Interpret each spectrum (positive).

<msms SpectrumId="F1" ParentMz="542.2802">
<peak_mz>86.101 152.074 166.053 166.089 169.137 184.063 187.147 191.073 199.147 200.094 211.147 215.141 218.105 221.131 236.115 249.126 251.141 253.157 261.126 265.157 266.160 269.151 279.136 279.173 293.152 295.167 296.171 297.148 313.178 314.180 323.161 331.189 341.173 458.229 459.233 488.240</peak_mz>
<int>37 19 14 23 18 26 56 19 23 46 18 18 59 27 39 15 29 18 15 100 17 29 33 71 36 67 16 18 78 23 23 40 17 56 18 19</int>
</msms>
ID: Ranked ion formulas (unconfirmed): C31H41KN3O3+, score 0.59. If right, neutral C31H41N3O3, [M+K]+. Under C31H41KN3O3+: assigned ions: 295.167 C15H28KO3+, 293.152 C15H26KO3+, 218.105 C10H17KN3+, 215.141 C10H19N2O3+, 199.147 C10H19N2O2+, 191.073 C11H11O3+, 187.147 C9H19N2O2+. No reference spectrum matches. tR 3.5 min.

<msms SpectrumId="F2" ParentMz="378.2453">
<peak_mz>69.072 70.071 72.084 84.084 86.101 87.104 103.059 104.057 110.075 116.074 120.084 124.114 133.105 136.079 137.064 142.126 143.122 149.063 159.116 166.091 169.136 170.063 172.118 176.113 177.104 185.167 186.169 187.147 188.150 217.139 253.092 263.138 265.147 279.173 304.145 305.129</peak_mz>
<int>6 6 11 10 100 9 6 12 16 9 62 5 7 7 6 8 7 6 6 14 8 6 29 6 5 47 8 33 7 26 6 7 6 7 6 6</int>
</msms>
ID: Small ions: 124.114 C8H14N+, 69.072 C5H9+. No formula scored well. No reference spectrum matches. tR 3.7 min.

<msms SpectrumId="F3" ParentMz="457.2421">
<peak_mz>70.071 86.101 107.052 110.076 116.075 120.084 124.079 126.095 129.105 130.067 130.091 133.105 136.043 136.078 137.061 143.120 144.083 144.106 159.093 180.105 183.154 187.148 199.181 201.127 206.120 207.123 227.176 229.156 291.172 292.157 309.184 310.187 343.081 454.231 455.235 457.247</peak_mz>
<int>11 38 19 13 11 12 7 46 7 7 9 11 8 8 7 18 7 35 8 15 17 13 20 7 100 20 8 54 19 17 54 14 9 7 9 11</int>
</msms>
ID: Small ions: 143.120 C7H15N2O+, 130.067 C9H8N+. No formula scored well. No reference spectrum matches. tR 4.0 min.

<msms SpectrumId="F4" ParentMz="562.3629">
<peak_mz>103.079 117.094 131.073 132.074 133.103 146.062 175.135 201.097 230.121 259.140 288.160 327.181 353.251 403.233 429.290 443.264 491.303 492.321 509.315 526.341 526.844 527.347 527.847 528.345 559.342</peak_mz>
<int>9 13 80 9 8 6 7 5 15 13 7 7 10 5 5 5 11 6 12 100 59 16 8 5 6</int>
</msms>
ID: Neutral losses: 2 H2O to 526.341. Small ions: 133.103 C10H13+. No formula scored well. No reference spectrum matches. tR 7.1 min.

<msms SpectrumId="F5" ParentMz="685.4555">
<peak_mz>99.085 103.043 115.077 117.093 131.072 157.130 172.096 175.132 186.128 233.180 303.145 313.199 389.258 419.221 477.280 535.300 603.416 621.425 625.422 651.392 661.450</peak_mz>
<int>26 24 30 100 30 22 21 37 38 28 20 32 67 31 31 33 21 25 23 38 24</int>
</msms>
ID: Small ions: 117.093 C6H13O2+, 115.077 C6H11O2+. No formula scored well. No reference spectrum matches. tR 8.3 min.

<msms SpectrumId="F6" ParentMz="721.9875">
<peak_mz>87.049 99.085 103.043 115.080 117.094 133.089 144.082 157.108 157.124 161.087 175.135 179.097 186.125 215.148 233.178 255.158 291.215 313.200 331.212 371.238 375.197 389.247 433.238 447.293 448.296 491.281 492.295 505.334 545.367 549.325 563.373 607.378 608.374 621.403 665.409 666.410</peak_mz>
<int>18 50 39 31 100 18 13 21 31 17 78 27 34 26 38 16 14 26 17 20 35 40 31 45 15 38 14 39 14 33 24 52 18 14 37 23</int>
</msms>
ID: Small ions: 157.124 C9H17O2+, 144.082 C10H10N+. No formula scored well. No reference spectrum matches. tR 8.6 min.

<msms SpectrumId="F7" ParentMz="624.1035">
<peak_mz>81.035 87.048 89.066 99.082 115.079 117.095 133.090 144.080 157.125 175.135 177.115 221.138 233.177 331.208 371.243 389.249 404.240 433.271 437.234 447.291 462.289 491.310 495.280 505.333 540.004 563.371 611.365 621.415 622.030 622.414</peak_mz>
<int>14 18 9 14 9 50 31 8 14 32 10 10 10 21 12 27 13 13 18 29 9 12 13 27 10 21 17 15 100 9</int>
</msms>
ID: Small ions: 99.082 C6H11O+, 81.035 C5H5O+. No formula scored well. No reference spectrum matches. tR 8.8 min.

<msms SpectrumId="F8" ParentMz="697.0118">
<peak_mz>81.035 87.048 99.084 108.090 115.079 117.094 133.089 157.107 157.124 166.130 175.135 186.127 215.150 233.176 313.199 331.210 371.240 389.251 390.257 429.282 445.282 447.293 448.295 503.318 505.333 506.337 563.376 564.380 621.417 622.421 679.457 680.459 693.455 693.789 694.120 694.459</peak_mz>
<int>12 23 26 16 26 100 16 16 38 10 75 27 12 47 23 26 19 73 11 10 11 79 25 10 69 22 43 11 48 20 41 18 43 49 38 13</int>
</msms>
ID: Small ions: 157.124 C9H17O2+, 81.035 C5H5O+. No formula scored well. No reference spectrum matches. tR 9.0 min.

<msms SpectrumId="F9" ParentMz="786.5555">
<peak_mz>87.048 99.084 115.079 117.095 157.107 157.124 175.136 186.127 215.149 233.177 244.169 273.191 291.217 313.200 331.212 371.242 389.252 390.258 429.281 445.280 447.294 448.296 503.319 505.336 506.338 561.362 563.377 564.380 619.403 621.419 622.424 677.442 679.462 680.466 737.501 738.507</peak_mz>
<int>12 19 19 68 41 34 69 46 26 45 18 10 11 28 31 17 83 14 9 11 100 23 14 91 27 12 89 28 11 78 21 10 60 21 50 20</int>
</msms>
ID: Small ions: 157.124 C9H17O2+. No formula scored well. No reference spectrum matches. tR 9.6 min.

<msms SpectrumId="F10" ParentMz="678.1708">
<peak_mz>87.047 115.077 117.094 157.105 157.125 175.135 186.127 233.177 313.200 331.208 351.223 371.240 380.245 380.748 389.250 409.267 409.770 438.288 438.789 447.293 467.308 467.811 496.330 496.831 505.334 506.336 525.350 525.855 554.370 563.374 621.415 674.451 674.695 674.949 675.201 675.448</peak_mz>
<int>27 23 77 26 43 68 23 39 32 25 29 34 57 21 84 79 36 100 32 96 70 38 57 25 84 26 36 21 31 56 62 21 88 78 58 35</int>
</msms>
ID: Small ions: 157.125 C9H17O2+, 115.077 C6H11O2+. No formula scored well. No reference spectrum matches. tR 11.2 min.

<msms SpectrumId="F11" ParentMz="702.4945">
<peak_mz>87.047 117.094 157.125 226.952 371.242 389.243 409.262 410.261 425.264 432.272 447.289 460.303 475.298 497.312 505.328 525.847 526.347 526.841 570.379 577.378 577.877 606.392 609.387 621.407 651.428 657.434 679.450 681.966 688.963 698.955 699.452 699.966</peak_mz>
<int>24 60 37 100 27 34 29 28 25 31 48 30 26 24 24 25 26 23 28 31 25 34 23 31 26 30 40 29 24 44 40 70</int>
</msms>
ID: Neutral losses: C2H7N to 657.434. Small ions: 157.125 C9H17O2+. No formula scored well. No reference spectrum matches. tR 11.9 min.

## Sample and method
Species: Mus musculus
Instrument: impact
Treatment: Trypanosoma cruzi infection (CL+Luc)
Material: feces
Latitude and longitude as deposited: 32.84 N, 117.26 W
Method: LC-MS C18 positive ESI, maXis Impact
Health: Chagas disease (infected)
Time: day 64 post-infection
Infection phase: post
Extract: 50% methanol
Accession: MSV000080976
